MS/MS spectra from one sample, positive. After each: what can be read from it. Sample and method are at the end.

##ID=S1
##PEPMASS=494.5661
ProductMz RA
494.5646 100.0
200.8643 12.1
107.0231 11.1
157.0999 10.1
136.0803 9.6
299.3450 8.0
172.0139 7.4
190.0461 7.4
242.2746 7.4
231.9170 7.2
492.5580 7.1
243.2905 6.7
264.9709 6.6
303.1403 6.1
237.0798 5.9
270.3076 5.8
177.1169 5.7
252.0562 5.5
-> Best ion formula, uncertain: C34H72N+. A better scan would help confirm this. Observed at 573 s.

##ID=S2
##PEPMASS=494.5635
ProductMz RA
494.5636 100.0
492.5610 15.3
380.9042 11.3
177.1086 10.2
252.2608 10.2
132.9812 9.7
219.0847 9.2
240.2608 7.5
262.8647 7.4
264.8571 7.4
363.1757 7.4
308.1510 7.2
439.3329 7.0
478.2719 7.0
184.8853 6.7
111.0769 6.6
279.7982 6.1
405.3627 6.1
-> Best ion formula, uncertain: C34H72N+. A better scan would help confirm this. Observed at 571 s.

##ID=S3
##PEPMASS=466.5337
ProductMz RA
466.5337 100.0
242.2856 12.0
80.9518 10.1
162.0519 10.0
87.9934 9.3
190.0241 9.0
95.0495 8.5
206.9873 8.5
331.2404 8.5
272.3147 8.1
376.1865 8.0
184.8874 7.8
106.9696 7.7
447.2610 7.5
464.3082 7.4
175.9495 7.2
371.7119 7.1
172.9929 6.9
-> Best ion formula, uncertain: C32H68N+. Observed at 757 s.

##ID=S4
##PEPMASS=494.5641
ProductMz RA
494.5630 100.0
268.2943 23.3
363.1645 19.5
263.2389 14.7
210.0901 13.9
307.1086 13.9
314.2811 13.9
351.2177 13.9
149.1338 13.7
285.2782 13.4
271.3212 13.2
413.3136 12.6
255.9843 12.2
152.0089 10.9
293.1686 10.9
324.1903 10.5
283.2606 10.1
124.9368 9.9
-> Best ion formula, uncertain: C34H72N+. A better scan would help confirm this. Much of the strong signal is not assigned to this ion. Observed at 547 s.

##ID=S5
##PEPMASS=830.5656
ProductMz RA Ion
184.0733 100.0
647.4984 21.1
772.5005 13.1 C45H73O8P+•
830.5737 12.1 C48H81NO8P+ (precursor)
648.4910 12.0
647.5554 11.2
775.5287 10.3 C45H76O8P+ loss of C3H5N
185.0753 10.1
652.5388 9.9
191.1847 8.3
626.5504 8.3 C41H72NO3+
685.3492 8.3
472.9009 8.0
86.0972 7.8 C5H12N+
361.2879 7.8
718.5113 7.8
146.9807 7.7
184.1671 7.7
-> Best ion formula, uncertain: C48H81NO8P+. Class: Glycerophospholipids. Observed at 547 s.

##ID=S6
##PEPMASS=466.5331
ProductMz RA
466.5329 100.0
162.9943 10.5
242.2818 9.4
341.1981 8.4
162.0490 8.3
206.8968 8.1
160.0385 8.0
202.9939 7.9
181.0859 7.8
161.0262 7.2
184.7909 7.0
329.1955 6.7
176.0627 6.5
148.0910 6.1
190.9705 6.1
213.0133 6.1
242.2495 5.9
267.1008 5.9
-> Best ion formula, uncertain: C32H68N+. Observed at 755 s.

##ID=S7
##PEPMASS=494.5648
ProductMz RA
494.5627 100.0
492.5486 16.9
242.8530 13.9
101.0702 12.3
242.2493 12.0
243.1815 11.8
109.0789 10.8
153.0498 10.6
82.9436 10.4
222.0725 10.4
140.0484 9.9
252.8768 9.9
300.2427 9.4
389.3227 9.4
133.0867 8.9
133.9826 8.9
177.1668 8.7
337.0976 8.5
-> Best ion formula, uncertain: C34H72N+. Observed at 566 s.

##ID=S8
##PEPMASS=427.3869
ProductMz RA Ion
324.3256 100.0 C21H42NO+
325.3312 19.0
326.3273 18.0
83.0867 12.2
109.0997 9.9
245.0265 9.9
108.0413 9.7
240.9301 9.4
176.0600 9.1
249.8888 8.9
301.1356 8.7
325.2470 8.6
244.7496 8.1
305.9671 8.0
177.0135 7.7
190.9566 6.5
172.9926 6.2
319.1952 5.9
-> C25H51N2O3+; most likely C25H50N2O3 as [M+H]+. No structure assigned. A better scan would help confirm this. Observed at 454 s.
Ranked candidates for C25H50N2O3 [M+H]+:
carboxymethyl-dimethyl-[3-(octadecanoylamino)propyl]azanium, CCCCCCCCCCCCCCCCCC(=O)NCCC[N+](C)(C)CC(=O)[O-] 0.41
CC(C)CCCCCCCCCCCCCCC(=O)NCCC[N+](C)(C)CC(=O)[O-] 0.09
something else 0.50

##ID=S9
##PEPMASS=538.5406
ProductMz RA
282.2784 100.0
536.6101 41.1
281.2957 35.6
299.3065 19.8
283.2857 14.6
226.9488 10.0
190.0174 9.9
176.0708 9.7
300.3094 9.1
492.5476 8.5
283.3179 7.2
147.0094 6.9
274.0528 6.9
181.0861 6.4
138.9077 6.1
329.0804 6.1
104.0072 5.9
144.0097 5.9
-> Best ion formula, uncertain: C34H69N2O2+. The selected precursor is its M+1 isotope peak. Observed at 649 s.

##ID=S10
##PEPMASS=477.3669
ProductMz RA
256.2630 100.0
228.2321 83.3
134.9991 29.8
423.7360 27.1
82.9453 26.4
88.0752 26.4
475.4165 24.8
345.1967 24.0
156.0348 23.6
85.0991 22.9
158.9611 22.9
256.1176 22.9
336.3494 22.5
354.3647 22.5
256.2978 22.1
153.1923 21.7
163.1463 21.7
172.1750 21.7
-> Precursor loses C2H8NO4P to 336.3494. Low-mass fragments fit 88.0752 C4H10NO+. Observed at 611 s.

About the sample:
Organism or sample type: Homo sapiens
Instrument: maXis
Method: C18 reversed-phase, positive ESI, maXis qTOF
Material: sputum
Title: Cross Sectional CF Sputum Samples
